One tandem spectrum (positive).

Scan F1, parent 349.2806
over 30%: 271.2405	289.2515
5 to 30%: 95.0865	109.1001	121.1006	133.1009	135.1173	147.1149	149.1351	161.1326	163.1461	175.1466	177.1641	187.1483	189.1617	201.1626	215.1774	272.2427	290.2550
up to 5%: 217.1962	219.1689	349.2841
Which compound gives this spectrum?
Small ions: 135.1173 C10H15+, 95.0865 C7H11+. tR 494 s.

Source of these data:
Source given for the study: eudicotyledons
Mass spectrometer: Maxis II q-TOF
Preparation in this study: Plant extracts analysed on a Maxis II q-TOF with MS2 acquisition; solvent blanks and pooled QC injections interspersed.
Sample metadata: material: stem
Project: Various plant parts
Keywords: Euphorbia, LC-MS
